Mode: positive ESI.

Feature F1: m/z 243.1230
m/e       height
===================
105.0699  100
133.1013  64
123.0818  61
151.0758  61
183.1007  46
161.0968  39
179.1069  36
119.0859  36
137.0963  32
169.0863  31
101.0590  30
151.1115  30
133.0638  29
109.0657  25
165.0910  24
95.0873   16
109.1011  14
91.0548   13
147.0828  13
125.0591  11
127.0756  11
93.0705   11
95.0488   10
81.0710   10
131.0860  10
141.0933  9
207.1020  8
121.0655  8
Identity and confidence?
Ion C12H19O5+, likely [M+H]+ of C12H18O5; structure open. Estimated probability 0.88. Observed at 2.8 min.
Assigned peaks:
81.0710 = C6H9+ (C6H10O5 lost)
91.0548 = C7H7+ (C5H12O5 lost)
93.0705 = C7H9+ (C5H10O5 lost)
95.0488 = C6H7O+ (C6H12O4 lost)
105.0699 = C8H9+ (C4H10O5 lost)
109.0657 = C7H9O+ (C5H10O4 lost)
109.1011 = C8H13+ (C4H6O5 lost)
119.0859 = C9H11+ (C3H8O5 lost)
121.0655 = C8H9O+ (C4H10O4 lost)
123.0818 = C8H11O+ (C4H8O4 lost)
127.0756 = C7H11O2+ (C5H8O3 lost)
131.0860 = C10H11+ (C2H8O5 lost)
133.1013 = C10H13+ (C2H6O5 lost)
137.0963 = C9H13O+ (C3H6O4 lost)
151.0758 = C9H11O2+ (C3H8O3 lost)
151.1115 = C10H15O+ (C2H4O4 lost)
161.0968 = C11H13O+ (CH6O4 lost)
165.0910 = C10H13O2+ (C2H6O3 lost)
169.0863 = C9H13O3+ (C3H6O2 lost)
179.1069 = C11H15O2+ (CH2O2 + H2O lost)
207.1020 = C12H15O3+ (2 H2O lost)

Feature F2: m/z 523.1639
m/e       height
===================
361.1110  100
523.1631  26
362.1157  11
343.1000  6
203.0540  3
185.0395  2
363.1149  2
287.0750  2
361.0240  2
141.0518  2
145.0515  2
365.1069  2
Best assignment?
Ion C19H32NaO15+, likely [M+Na]+ of C19H32O15; structure open. Estimated probability 0.70. Observed at 0.9 min.
Assigned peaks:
343.1000 = C13H20NaO9+ (C6H12O6 lost)
361.1110 = C13H22NaO10+ (C6H10O5 lost)
523.1631 = C19H32NaO15+ precursor

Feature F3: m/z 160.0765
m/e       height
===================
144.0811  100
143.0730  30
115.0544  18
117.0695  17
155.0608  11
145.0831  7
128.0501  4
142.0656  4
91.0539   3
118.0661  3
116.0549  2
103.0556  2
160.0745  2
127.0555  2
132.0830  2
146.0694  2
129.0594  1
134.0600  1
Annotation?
The ion is C10H10NO+. Observed at 1.2 min.

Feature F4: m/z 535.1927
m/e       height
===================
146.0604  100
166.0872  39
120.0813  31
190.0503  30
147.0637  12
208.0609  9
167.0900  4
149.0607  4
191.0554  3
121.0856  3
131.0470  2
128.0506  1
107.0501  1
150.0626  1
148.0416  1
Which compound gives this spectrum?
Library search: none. No confident formula. Low-mass fragments fit 120.0813 C8H10N+. Often a marker: 120.0813 (phenylalanine immonium); isomers are possible. Observed at 0.6 min.

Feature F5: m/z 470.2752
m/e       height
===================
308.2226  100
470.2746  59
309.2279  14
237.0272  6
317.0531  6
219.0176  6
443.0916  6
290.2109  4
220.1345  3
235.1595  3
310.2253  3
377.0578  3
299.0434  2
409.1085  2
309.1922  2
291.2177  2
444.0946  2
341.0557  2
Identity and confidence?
Ion C24H40NO8+, likely [M+H]+ of C24H39NO8; structure open. Estimated probability 0.76. Observed at 2.9 min.
Assigned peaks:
308.2226 = C18H30NO3+ (C6H10O5 lost)
470.2746 = C24H40NO8+ precursor

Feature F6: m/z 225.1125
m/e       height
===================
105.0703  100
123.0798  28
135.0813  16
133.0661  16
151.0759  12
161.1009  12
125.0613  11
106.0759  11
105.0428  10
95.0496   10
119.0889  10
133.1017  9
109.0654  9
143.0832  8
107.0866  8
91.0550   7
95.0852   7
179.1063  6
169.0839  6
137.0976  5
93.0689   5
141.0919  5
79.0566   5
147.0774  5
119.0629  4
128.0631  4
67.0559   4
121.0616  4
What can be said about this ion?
Ion C12H17O4+, likely [M+H]+ of C12H16O4; structure open. Estimated probability 0.79. Observed at 2.7 min.
Assigned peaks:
91.0550 = C7H7+ (C5H10O4 lost)
95.0496 = C6H7O+ (C6H10O3 lost)
95.0852 = C7H11+ (C5H6O4 lost)
105.0703 = C8H9+ (C4H8O4 lost)
107.0866 = C8H11+ (C4H6O4 lost)
109.0654 = C7H9O+ (C5H8O3 lost)
133.0661 = C9H9O+ (C3H8O3 lost)
133.1017 = C10H13+ (C2H4O4 lost)
135.0813 = C9H11O+ (C3H6O3 lost)
141.0919 = C8H13O2+ (C4H4O2 lost)
151.0759 = C9H11O2+ (C3H6O2 lost)

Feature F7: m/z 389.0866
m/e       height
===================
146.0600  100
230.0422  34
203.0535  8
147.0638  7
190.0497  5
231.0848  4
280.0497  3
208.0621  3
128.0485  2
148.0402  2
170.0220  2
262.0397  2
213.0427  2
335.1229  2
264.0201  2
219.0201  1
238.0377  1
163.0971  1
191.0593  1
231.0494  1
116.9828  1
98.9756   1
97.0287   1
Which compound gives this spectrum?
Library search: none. Tentative formulas, best first: C13H18N4O8P+, score 0.14. Observed at 0.6 min.

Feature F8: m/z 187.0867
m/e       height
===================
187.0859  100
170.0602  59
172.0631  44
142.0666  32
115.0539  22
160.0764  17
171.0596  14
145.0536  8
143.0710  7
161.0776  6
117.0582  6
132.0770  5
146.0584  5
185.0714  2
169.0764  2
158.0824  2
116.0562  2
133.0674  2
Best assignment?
Ion C11H11N2O+, likely [M+H]+ of C11H10N2O; structure open. Estimated probability 0.78. Observed at 1.2 min.
Assigned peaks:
115.0539 = C9H7+ (C2H4N2O lost)
142.0666 = C10H8N+ (CH3NO lost)
145.0536 = C9H7NO+•
160.0764 = C10H10NO+ (HCN lost)
169.0764 = C11H9N2+ (H2O lost)
170.0602 = C11H8NO+ (NH3 lost)
172.0631 = C10H8N2O+•
187.0859 = C11H11N2O+ precursor

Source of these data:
Source given for the study: food metagenome
Acquired on: maXis
Setting: solid material, frozen
Extract: ethanol-water (19:1)
Food category: food_source_plant
Method: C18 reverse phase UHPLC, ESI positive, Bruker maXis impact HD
Material: Walnuts
Project: GFOP - Food - Beverage - Data set 1
